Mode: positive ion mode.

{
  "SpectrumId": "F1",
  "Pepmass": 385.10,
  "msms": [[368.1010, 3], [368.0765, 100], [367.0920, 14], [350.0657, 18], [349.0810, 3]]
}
No confident formula. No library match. tR 7.1 min.

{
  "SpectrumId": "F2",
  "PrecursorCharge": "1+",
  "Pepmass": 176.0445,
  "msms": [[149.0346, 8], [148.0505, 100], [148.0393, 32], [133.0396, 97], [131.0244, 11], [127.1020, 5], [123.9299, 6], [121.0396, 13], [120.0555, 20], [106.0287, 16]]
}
No confident formula. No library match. tR 7.9 min.

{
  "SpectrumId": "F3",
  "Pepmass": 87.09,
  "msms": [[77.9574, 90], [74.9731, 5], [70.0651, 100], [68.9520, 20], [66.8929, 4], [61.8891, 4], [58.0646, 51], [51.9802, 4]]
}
No confident formula. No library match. tR 8.0 min.

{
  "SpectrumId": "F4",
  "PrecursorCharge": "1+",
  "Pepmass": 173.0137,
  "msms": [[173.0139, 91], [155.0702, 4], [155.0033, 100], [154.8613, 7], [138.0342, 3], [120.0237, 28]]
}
No confident formula. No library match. tR 8.3 min.

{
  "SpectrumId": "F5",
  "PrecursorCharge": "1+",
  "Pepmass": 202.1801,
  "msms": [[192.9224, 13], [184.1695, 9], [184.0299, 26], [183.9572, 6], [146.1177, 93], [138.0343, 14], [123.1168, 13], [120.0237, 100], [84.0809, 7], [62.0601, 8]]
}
No confident formula. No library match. tR 8.3 min.

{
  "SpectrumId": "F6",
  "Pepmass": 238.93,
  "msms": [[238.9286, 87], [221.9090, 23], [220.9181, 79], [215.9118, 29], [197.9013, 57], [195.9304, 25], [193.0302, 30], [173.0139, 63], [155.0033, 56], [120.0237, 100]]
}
Likely inorganic or metal-containing ion. A better scan would help confirm this. tR 8.4 min.

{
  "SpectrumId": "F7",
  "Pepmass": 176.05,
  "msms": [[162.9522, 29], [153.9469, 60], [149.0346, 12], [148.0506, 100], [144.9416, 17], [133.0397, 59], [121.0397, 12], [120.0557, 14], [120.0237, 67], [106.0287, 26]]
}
Reads as calcium adduct ion (CaC7H10N3+). tR 9.6 min.

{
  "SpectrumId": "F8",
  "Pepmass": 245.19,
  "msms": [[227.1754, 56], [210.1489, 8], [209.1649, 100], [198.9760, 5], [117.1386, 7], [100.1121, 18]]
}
No confident formula. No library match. tR 10.5 min.

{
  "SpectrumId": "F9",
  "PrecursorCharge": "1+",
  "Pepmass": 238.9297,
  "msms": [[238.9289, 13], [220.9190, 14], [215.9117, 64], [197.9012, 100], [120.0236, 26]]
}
Likely inorganic or metal-containing ion. tR 10.6 min.

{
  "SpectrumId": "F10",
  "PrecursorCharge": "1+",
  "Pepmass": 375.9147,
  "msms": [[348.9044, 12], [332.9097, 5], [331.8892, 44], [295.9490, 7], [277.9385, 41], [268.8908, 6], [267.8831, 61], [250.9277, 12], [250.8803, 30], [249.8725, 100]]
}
No confident formula. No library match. tR 10.9 min.

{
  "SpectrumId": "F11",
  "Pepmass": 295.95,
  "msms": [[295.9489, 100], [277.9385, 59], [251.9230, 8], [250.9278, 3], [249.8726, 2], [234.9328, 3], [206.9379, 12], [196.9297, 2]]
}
Likely inorganic or metal-containing ion. tR 11.2 min.

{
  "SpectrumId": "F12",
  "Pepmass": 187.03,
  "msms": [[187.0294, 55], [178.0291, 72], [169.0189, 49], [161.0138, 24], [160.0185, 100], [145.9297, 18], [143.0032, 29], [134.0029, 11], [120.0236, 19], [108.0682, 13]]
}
No confident formula. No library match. tR 11.3 min.

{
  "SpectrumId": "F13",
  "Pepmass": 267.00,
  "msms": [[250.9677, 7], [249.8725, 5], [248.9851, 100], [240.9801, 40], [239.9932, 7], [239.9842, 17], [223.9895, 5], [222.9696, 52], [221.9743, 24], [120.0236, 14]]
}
Likely inorganic or metal-containing ion. tR 11.4 min.

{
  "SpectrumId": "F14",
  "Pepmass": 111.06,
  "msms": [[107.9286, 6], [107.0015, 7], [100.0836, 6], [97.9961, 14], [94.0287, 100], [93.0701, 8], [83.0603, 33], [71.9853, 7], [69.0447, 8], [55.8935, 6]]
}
No confident formula. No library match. tR 11.4 min.

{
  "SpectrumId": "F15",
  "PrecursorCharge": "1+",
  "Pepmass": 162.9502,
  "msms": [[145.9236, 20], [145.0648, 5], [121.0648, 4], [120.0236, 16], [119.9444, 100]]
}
No confident formula. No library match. tR 11.9 min.

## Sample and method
Source given for the study: environmental samples
Acquired on: LTQ Orbitrap Velos Pro
Time: day 28
Treatment: DBNPA biocide
Setting: Laurel stream
Microcosm type: biotic
Material: stream water
Health: hydraulic fracturing impacted
Project: The impacts of the biocide 2-2-dibromo-3-nitrilopropionamide on microbial community structure and degradation potential in streams impacted by hydraulic fracturing activity
Tags: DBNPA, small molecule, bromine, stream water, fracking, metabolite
